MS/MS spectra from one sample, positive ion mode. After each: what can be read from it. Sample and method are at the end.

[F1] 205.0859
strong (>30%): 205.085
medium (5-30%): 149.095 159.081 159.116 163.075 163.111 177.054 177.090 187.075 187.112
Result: Losses from the precursor: H2O to 187.075, CO to 177.090, C2H4 to 177.054, C2H2O to 163.075. Composition C12H13O3+; not identified further. A better scan would help confirm this. RT = 23 s

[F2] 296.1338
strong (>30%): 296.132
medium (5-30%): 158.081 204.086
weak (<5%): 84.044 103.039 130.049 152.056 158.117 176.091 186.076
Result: Peaks explained: 204.086 C8H14NO5+, 186.076 C8H12NO4+, 158.081 C7H12NO3+, 84.044 C4H6NO+. [M+H]+ of C11H21NO8; best candidate, uncertain: bis(2,3-dihydroxypropyl) (2S)-2-aminopentanedioate, NC(CCC(=O)OCC(O)CO)C(=O)OCC(O)CO. Class: Carboxylic acids and derivatives. RT = 38 s.
Possible structures for C11H21NO8 [M+H]+ (probability): bis(2,3-dihydroxypropyl) (2S)-2-aminopentanedioate, NC(CCC(=O)OCC(O)CO)C(=O)OCC(O)CO 0.61 | not listed 0.39

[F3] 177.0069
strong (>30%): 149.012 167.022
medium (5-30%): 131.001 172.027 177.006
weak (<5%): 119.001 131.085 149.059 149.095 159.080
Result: Likely metal adduct ion. RT = 47 s

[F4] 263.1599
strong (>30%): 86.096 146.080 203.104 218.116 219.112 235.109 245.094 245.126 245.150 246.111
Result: Composition C11H23N2O5+; not identified further. A better scan would help confirm this. RT = 62 s

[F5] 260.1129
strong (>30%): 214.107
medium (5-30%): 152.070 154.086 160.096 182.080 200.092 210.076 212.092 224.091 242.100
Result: Losses from the precursor: 2 H2O to 224.091, CH2O2 to 214.107, C2H4O2 to 200.092. Formula candidates: C11H18NO6+ (55% of fragment height). The first would be C11H17NO6 as [M+H]+. If C11H18NO6+: main product ions: 214.107 C10H16NO4+, 152.070 C8H10NO2+. RT = 66 s

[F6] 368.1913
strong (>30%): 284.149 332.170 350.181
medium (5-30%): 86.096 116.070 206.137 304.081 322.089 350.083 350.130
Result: Losses from the precursor: 2 H2O to 332.170, C6H10O5 to 206.137. Assigned ions: 332.170 C15H26NO7+, 284.149 C14H22NO5+, 206.137 C9H20NO4+, 116.070 C5H10NO2+, 86.096 C5H12N+. Likely formula C15H29NO9 ([M+H]+, ion C15H30NO9+). RT = 72 s

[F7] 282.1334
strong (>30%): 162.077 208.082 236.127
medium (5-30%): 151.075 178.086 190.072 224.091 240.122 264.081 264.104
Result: Losses from the precursor: CH2O2 to 236.127. Fragments: 240.122 C12H18NO4+, 236.127 C13H18NO3+, 224.091 C11H14NO4+, 151.075 C9H11O2+. Likely formula C14H19NO5 ([M+H]+, ion C14H20NO5+). RT = 91 s

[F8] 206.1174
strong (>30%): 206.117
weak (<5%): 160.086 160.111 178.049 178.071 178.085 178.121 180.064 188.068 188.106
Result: Losses from the precursor: H2O to 188.106, CO to 178.121, C2H4 to 178.085, CH2O2 to 160.111. Assigned ions: 188.106 C12H14NO+, 178.085 C10H12NO2+. Composition C12H16NO2+; not identified further. RT = 113 s

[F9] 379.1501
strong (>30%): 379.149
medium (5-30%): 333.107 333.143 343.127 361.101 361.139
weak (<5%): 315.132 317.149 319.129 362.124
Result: Losses from the precursor: H2O to 361.139, 2 H2O to 343.127, CH2O2 to 333.143, C2H6O to 333.107. RT = 127 s

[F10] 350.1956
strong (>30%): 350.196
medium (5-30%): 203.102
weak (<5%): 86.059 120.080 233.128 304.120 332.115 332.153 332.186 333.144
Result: Low-mass fragments fit 120.080 C8H10N+, 86.059 C4H8NO+. RT = 163 s

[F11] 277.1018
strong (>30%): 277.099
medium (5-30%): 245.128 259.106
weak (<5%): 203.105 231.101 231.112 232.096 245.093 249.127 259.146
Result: Probably not a sample metabolite as such: calcium adduct ion, CaC10H23NO3S+. RT = 183 s

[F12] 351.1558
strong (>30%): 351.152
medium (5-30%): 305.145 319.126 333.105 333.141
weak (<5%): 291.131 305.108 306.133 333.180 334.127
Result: Losses from the precursor: NH3 to 334.127, CH3NO to 306.133. Tentative composition C17H23N2O6+. A better scan would help confirm this. RT = 187 s

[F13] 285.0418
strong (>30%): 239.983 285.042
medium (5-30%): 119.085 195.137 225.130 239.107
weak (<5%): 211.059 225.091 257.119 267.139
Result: Losses from the precursor: C2H7N to 239.983. Low-mass fragments fit 119.085 C9H11+. RT = 199 s

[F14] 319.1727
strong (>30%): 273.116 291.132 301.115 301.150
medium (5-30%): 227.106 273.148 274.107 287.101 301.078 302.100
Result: Probably not a sample metabolite as such: calcium adduct ion, CaC13H31N2O2S+. RT = 200 s

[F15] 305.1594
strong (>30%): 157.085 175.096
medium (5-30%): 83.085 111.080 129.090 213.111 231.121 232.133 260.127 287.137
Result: Assigned ions: 175.096 C8H15O4+, 157.085 C8H13O3+, 111.080 C7H11O+. Likely formula C14H24O7 ([M+H]+, ion C14H25O7+). RT = 212 s

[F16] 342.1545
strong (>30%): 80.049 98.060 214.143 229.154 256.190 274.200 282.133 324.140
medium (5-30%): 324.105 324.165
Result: Losses from the precursor: C2H4O2 to 282.133. Composition C16H24NO7+; not identified further. A better scan would help confirm this. RT = 213 s

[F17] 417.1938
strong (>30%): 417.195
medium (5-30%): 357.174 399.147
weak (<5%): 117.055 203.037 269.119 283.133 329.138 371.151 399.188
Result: Losses from the precursor: C2H6O to 371.151. RT = 228 s

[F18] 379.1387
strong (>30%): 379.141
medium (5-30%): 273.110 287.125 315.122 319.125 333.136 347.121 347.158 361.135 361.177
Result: Losses from the precursor: CH2O2 + H2O to 315.122. RT = 234 s

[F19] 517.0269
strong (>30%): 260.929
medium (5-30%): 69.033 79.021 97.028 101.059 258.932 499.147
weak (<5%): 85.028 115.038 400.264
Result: Low-mass fragments fit 101.059 C5H9O2+, 97.028 C5H5O2+, 69.033 C4H5O+. RT = 245 s

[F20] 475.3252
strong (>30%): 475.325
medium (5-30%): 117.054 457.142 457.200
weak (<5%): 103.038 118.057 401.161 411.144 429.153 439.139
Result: Composition C24H44N4NaO4+; not identified further. Another ion of the same compound would help confirm this. RT = 251 s

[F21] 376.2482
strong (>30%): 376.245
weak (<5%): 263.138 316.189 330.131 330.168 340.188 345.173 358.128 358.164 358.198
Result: Tentative composition C22H34NO4+. RT = 254 s

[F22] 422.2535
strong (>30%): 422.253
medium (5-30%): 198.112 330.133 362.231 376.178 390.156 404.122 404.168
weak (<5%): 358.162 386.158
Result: Losses from the precursor: C2H4O2 to 362.231. Fragment formulas: 362.231 C21H32NO4+, 198.112 C10H16NO3+. Tentative composition C23H36NO6+. RT = 270 s

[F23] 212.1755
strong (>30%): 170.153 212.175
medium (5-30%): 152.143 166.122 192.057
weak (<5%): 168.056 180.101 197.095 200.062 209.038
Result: Fragment formulas: 170.153 C10H20NO+, 166.122 C10H16NO+, 152.143 C10H18N+. Tentative composition C11H22N3O+. RT = 280 s

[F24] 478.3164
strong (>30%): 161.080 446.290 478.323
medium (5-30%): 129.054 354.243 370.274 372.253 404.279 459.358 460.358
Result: Low-mass fragments fit 161.080 C7H13O4+, 129.054 C6H9O3+. RT = 308 s

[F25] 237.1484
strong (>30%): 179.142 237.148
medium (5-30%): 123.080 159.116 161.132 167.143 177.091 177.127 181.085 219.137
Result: Losses from the precursor: H2O to 219.137, C4H8 to 181.085, C2H4O2 to 177.127. Composition C14H21O3+; not identified further. A better scan would help confirm this. RT = 350 s

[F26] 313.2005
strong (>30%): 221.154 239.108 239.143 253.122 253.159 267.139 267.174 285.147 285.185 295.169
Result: Tentative composition C17H29O5+. RT = 381 s

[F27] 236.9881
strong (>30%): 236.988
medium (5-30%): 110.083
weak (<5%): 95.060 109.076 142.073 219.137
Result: Unassigned. RT = 384 s

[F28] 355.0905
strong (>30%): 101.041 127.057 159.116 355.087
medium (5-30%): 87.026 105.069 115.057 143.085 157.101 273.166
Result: Low-mass fragments fit 157.101 C12H13+, 143.085 C11H11+, 105.069 C8H9+. RT = 391 s

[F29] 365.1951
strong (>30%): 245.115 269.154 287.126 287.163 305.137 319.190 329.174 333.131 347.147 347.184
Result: Losses from the precursor: H2O to 347.184, 2 H2O to 329.174, CH2O2 to 319.190. RT = 396 s

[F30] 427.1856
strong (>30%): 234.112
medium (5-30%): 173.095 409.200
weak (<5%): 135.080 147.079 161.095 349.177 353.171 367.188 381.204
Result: Fragment formulas: 234.112 C13H16NO3+, 173.095 C12H13O+. Tentative composition C23H27N2O6+. RT = 421 s

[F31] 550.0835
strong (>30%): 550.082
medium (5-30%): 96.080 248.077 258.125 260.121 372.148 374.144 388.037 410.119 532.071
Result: Losses from the precursor: H2O to 532.071. Low-mass fragments fit 96.080 C6H10N+. RT = 450 s

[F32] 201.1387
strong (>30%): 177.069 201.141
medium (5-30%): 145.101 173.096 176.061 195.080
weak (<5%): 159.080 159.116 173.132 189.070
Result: Tentative composition C13H17N2+. This spectrum alone may not be enough to confirm it. RT = 453 s

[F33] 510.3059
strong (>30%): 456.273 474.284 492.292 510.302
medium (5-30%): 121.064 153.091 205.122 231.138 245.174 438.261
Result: Losses from the precursor: 2 H2O to 474.284, 3 H2O to 456.273. Peaks explained: 492.292 C27H42NO7+, 474.284 C27H40NO6+, 456.273 C27H38NO5+, 438.261 C27H36NO4+, 205.122 C13H17O2+, 121.064 C8H9O+. Likely formula C27H43NO8 ([M+H]+, ion C27H44NO8+). RT = 463 s.
Possible structures for C27H43NO8 [M+H]+ (probability): Veracevine, CC1CCC2N(C1)CC1C3(O)CC45OC6(O)C(O)CCC4(C)C6CCC5C3(O)CC(O)C1(O)C2(C)O 0.21 | CC1CCC2N(C1)CC1C(C(O)C(O)C3(O)C1CC14OC5(O)C(O)CCC1(C)C5CC(O)C34)C2(C)O 0.09 | CC1CCC2N(C1)CC1C(C(O)C(O)C3(O)C1CCC14OC5(O)C(O)CCC1C5CC(O)C43)C2(C)O 0.03 | not listed 0.67

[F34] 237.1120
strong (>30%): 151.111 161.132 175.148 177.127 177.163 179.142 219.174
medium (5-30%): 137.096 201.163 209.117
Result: Losses from the precursor: CO to 209.117, C3H2O3 to 151.111. Fragments: 209.117 C12H17O3+, 151.111 C10H15O+, 137.096 C9H13O+. Composition C13H17O4+; not identified further. RT = 485 s

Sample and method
Source given for the study: environmental samples
Acquired on: LTQ Orbitrap Elite
Study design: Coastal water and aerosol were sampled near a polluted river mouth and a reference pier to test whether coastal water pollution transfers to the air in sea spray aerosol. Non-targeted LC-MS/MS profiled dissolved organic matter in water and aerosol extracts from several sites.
Extract: PPL solid-phase extraction
Method: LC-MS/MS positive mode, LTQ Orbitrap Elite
Latitude and longitude as deposited: 32.87 N, 117.26 W
Setting: pier ocean water
Material: seawater or river water
Title: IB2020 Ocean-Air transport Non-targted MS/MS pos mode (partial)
